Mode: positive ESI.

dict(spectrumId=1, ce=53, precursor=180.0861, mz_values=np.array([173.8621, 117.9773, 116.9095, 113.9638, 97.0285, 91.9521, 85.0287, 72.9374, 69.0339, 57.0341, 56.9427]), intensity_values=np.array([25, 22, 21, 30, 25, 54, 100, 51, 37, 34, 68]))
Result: Tentative composition C6H14NO5+. Some main peaks are unassigned, so the spectrum may be mixed. Retention time: 10.1 min.

dict(spectrumId=2, ce=53, precursor=116.0705, mz_values=np.array([116.0710, 70.0655]), intensity_values=np.array([13, 100]), annotation=["C5H10NO2+ (precursor)", "C4H8N+ pyrrolinium (proline/pyrrolidine immonium)"])
Result: Likely Proline, O=C(O)C1CCCN1 (C5H9NO2, [M+H]+). Likely class: Carboxylic acids and derivatives. A better scan would help confirm this. Retention time: 10.1 min.
Structure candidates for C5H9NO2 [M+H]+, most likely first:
Proline, O=C(O)C1CCCN1, p=0.75
2-(prop-1-enylamino)acetic acid, CC=CNCC(=O)O, p=0.03
none of these, p=0.22

dict(spectrumId=3, ce=53, precursorCharge="1+", precursor=83.0602, mz_values=np.array([67.0546, 56.0500, 55.0547, 52.9567]), intensity_values=np.array([12, 100, 10, 4]), annotation=["", "C3H6N+ loss of HCN", "", ""])
Result: Likely formula C4H6N2 ([M+H]+, ion C4H7N2+). A better scan would help confirm this. Retention time: 10.1 min.
Structure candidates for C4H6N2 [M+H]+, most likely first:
Fomepizole, Cc1cn[nH]c1, p=0.24
4-methylimidazole, Cc1cnc[nH]1, p=0.04
none of these, p=0.72

dict(spectrumId=4, ce=53, precursorCharge="1+", precursor=132.1015, mz_values=np.array([132.1024, 91.0295, 86.0967, 84.9285, 69.0701, 59.0733, 58.0656, 57.0576]), intensity_values=np.array([7, 4, 100, 3, 11, 3, 13, 4]), annotation=["C6H14NO2+ (precursor)", "", "C5H12N+ loss of CH2O2", "", "C5H9+ loss of CH5NO2", "", "C3H8N+ loss of C3H6O2", ""])
Result: [M+H]+ of C6H13NO2; a weak lead is Isoleucine, CCC(C)C(N)C(=O)O or something close to it. Retention time: 10.2 min.
Structure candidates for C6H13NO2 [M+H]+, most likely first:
Isoleucine, CCC(C)C(N)C(=O)O, p=0.26
Leucine, CC(C)CC(N)C(=O)O, p=0.09
Norleucine, CCCCC(N)C(=O)O, p=0.03
none of these, p=0.62

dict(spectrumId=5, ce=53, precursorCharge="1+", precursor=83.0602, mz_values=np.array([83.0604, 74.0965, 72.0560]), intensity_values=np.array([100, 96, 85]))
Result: Ion formula C4H7N2+; adduct and structure open. A better scan would help confirm this. Retention time: 10.2 min.

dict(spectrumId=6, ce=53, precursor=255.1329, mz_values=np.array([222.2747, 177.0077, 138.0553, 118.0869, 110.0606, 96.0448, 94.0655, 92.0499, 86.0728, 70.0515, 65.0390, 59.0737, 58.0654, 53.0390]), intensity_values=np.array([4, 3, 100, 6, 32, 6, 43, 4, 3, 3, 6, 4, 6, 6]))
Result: Ranked ion formulas (unconfirmed): C12H19N2O4+ 0.72. Top candidate: [M+H]+ of C12H18N2O4. Under C12H19N2O4+: fragments: 138.0553 C7H8NO2+, 118.0869 C5H12NO2+, 110.0606 C6H8NO+, 96.0448 C5H6NO+, 94.0655 C6H8N+, 65.0390 C5H5+, 58.0654 C3H8N+, 53.0390 C4H5+. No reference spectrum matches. Retention time: 10.1 min.

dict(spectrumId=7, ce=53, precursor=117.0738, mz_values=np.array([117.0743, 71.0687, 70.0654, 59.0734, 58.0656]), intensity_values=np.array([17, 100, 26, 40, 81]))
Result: Ion formula C5H10NO2+; adduct and structure open. What was isolated is the M+1 isotope of that ion. Retention time: 10.2 min.

dict(spectrumId=8, ce=53, precursor=104.1066, mz_values=np.array([104.1073, 61.0110, 60.0812, 59.0733, 58.0656, 54.9865]), intensity_values=np.array([100, 1, 41, 3, 58, 1]), annotation=["C5H14NO+ (precursor)", "", "C3H10N+ loss of C2H4O", "", "C3H8N+ loss of C2H6O", ""])
Result: [M]+ of C5H14NO; a weak lead is Choline, C[N+](C)(C)CCO or something close to it. Likely class: Organonitrogen compounds. Retention time: 10.2 min.
Structure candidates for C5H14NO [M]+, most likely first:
Choline, C[N+](C)(C)CCO, p=0.46
none of these, p=0.54

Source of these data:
Sample origin: Rattus norvegicus
MS platform: Thermo Q Exactive Orbitrap
Sample: dose: 15 mg/kg/day; health: chronic social isolation (depression model); treatment: fluoxetine; material: serum; time: 3 weeks treatment; group: Chronic social isolation
Project: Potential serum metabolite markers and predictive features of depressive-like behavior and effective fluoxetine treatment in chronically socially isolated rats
